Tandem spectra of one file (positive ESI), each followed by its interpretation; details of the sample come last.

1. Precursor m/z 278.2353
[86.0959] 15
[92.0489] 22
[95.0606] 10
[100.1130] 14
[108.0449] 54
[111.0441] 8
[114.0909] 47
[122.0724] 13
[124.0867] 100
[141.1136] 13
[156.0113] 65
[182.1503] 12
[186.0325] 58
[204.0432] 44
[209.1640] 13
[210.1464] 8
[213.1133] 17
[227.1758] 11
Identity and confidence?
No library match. No formula scored well. Low-mass fragments fit 141.1136 C6H13N4+, 124.0867 C6H10N3+, 95.0606 C5H7N2+, 86.0959 C5H12N+. Commonly read as 86.0959 (leucine or isoleucine immonium), though other structures fit. RT 2.7 min.

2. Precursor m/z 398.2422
[70.0637] 9
[86.0964] 100 C5H12N+
[103.0555] 9
[110.0701] 15 C5H8N3+
[115.9592] 9
[120.0796] 15
[129.1048] 13
[130.0853] 14 C6H12NO2+
[141.1009] 14
[169.0962] 30 C8H13N2O2+
[175.1180] 42 C6H15N4O2+
[199.1801] 72 C11H23N2O+
[200.1838] 11
[227.0970] 11
[227.1749] 28 C12H23N2O2+
[229.1552] 9 C11H21N2O3+
[239.1147] 14 C12H17NO4+•
[384.1816] 20
Identity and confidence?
Tentative composition C18H32N5O5+. The call may need more than this one scan. RT 2.7 min.

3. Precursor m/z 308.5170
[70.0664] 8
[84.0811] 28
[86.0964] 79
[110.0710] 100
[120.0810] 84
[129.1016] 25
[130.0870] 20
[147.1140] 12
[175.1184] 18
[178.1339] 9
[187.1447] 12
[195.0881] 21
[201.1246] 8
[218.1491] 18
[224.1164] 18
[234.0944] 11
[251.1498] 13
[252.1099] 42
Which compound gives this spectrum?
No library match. No formula scored well. Low-mass fragments fit 86.0964 C5H12N+, 84.0811 C5H10N+. Commonly read as 86.0964 (leucine or isoleucine immonium), 84.0811 (lysine or pipecolate immonium), though other structures fit. RT 2.7 min.

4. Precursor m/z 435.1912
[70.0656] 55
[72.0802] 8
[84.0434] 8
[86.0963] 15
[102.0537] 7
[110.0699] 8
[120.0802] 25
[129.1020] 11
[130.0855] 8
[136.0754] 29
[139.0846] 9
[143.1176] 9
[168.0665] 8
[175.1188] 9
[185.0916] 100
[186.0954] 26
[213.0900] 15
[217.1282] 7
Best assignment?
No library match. No formula scored well. Low-mass fragments fit 143.1176 C7H15N2O+, 136.0754 C8H10NO+, 129.1020 C6H13N2O+, 120.0802 C8H10N+, 86.0963 C5H12N+, 72.0802 C4H10N+, 70.0656 C4H8N+. Commonly read as 136.0754 (tyrosine immonium), 120.0802 (phenylalanine immonium), 70.0656 (proline immonium), though other structures fit. RT 2.7 min.

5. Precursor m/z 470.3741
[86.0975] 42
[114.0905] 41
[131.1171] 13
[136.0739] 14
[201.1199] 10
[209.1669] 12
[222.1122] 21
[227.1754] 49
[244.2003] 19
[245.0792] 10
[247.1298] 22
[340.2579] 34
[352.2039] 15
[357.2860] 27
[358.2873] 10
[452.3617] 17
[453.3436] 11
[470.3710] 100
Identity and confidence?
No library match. No formula scored well. Mass differences fit NH3 to 453.3436. RT 2.7 min.

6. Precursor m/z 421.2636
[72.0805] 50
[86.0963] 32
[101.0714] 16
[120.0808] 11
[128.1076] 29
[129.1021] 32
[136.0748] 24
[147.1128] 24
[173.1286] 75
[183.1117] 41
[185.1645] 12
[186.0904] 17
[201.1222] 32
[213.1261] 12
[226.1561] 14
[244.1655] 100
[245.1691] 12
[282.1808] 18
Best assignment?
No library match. No formula scored well. Low-mass fragments fit 173.1286 C8H17N2O2+, 147.1128 C6H15N2O2+, 129.1021 C6H13N2O+, 120.0808 C8H10N+, 101.0714 C4H9N2O+, 86.0963 C5H12N+, 72.0805 C4H10N+. Commonly read as 86.0963 (leucine or isoleucine immonium), though other structures fit. RT 2.7 min.

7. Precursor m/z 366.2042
[86.0978] 18
[110.0691] 11
[120.0815] 28 C8H10N+
[129.1017] 12 C6H13N2O+
[130.0866] 9 C6H12NO2+
[136.0755] 100 C8H10NO+
[143.1211] 10
[147.1129] 10 C6H15N2O2+
[173.1293] 8
[181.1026] 7
[201.1249] 11 C12H15N3+•
[204.1345] 18 C8H18N3O3+
[207.1138] 24
[221.1259] 7
[251.1465] 6
[303.2067] 8
[305.1713] 6
[366.2058] 7 precursor
Identity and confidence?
Likely formula C18H27N3O5 ([M+H]+, ion C18H28N3O5+). RT 2.8 min.
Structure candidates for C18H27N3O5 [M+H]+, most likely first: Tyr-Ala-Leu, CC(C)CC(NC(=O)C(C)NC(=O)C(N)Cc1ccc(O)cc1)C(=O)O, p=0.23; Tyr-Ala-Ile, CCC(C)C(NC(=O)C(C)NC(=O)C(N)Cc1ccc(O)cc1)C(=O)O, p=0.07; Ala-Tyr-Leu, CC(C)CC(NC(=O)C(Cc1ccc(O)cc1)NC(=O)C(C)N)C(=O)O, p=0.07; Ala-Tyr-Ile, CCC(C)C(NC(=O)C(Cc1ccc(O)cc1)NC(=O)C(C)N)C(=O)O, p=0.07; Tyr-Leu-Ala, CC(C)CC(NC(=O)C(N)Cc1ccc(O)cc1)C(=O)NC(C)C(=O)O, p=0.05; something else, p=0.51

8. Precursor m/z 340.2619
[69.0701] 7 C5H9+
[79.0538] 4 C6H7+
[86.0972] 6 C5H12N+
[96.0808] 44 C6H10N+
[97.0860] 4
[113.1073] 35 C6H13N2+
[114.0910] 100 C6H12NO+
[115.0954] 7
[208.1815] 4
[209.1656] 78
[210.1696] 16
[226.1922] 16
[227.1766] 34
[228.1758] 8
[322.2480] 40 C18H32N3O2+ (loss of H2O)
[323.2515] 10
[340.2583] 27 precursor
Identity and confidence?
[M+H]+ of C18H33N3O3, probably O=C1CCCCCNC(=O)CCCCCNC(=O)CCCCCN1. Class: Lactams. RT 2.8 min.
Structure candidates for C18H33N3O3 [M+H]+, most likely first: O=C1CCCCCNC(=O)CCCCCNC(=O)CCCCCN1, p=0.74; something else, p=0.26

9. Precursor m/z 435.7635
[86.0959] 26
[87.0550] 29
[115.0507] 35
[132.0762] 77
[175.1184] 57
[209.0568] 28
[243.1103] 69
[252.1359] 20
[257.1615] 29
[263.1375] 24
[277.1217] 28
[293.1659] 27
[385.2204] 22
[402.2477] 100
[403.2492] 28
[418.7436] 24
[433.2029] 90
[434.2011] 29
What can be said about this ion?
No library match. No formula scored well. Low-mass fragments fit 87.0550 C3H7N2O+, 86.0959 C5H12N+. RT 2.8 min.

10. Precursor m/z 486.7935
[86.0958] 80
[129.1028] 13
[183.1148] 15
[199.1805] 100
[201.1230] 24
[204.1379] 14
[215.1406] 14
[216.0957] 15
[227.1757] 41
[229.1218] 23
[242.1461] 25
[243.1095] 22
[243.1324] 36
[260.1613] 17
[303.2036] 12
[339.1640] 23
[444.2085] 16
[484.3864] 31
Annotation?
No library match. No formula scored well. Low-mass fragments fit 86.0958 C5H12N+. Commonly read as 86.0958 (leucine or isoleucine immonium), though other structures fit. RT 2.9 min.

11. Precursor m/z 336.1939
[70.0629] 9
[72.0808] 9 C4H10N+
[86.0968] 29 C5H12N+
[96.0807] 50 C6H10N+
[113.1075] 18 C6H13N2+
[114.0908] 100 C6H12NO+
[120.0798] 17 C8H10N+
[132.0805] 12 C9H10N+
[159.0898] 12
[182.1526] 8
[199.1807] 10 C11H23N2O+
[209.1657] 32
[209.7561] 7
[217.2137] 7
[227.1755] 12 C12H23N2O2+
[228.1631] 8
[323.2296] 7
[329.2937] 9
What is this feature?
Tentative composition C17H26N3O4+. RT 2.9 min.

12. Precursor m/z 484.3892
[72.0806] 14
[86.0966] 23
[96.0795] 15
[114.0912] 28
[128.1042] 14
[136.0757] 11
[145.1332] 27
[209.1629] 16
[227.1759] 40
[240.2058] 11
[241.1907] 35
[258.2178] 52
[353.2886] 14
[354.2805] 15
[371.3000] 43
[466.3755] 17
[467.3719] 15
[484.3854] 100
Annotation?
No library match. No formula scored well. Mass differences fit H2O to 466.3755. Low-mass fragments fit 145.1332 C7H17N2O+, 136.0757 C8H10NO+, 114.0912 C6H12NO+, 86.0966 C5H12N+, 72.0806 C4H10N+. Commonly read as 136.0757 (tyrosine immonium), 86.0966 (leucine or isoleucine immonium), though other structures fit. RT 2.9 min.

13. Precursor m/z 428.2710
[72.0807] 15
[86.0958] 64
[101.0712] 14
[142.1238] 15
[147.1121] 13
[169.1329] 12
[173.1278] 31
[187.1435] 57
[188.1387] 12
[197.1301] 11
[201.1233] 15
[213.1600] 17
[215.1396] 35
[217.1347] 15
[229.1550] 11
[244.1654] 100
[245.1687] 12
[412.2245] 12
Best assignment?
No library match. No formula scored well. Low-mass fragments fit 147.1121 C6H15N2O2+, 101.0712 C4H9N2O+, 86.0958 C5H12N+, 72.0807 C4H10N+. Commonly read as 86.0958 (leucine or isoleucine immonium), though other structures fit. RT 2.9 min.

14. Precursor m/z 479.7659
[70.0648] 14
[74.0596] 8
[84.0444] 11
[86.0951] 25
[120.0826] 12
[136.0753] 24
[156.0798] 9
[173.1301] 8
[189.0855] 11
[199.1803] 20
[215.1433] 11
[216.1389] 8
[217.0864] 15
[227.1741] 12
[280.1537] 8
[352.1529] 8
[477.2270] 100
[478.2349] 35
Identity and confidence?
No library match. No formula scored well. Low-mass fragments fit 136.0753 C8H10NO+, 84.0444 C4H6NO+, 74.0596 C3H8NO+, 70.0648 C4H8N+. Commonly read as 136.0753 (tyrosine immonium), though other structures fit. RT 3.0 min.

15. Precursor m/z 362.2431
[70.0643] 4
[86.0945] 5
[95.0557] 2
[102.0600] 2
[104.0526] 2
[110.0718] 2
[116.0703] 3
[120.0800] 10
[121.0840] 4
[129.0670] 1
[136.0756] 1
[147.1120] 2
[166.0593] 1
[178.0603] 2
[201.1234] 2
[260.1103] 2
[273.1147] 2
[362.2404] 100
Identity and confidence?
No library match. No formula scored well. Low-mass fragments fit 147.1120 C6H15N2O2+, 136.0756 C8H10NO+, 120.0800 C8H10N+, 116.0703 C5H10NO2+. Commonly read as 120.0800 (phenylalanine immonium), though other structures fit. RT 3.0 min.

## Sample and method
Sample origin: Homo sapiens
MS platform: maXis
Preparation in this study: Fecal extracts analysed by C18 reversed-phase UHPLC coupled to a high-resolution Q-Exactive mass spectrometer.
Run details: material: feces; clinical group: Crohn's disease
Dataset: IBD Severity Part 2 Human Samples
Tags: Human, IBD, Fecal, Serum
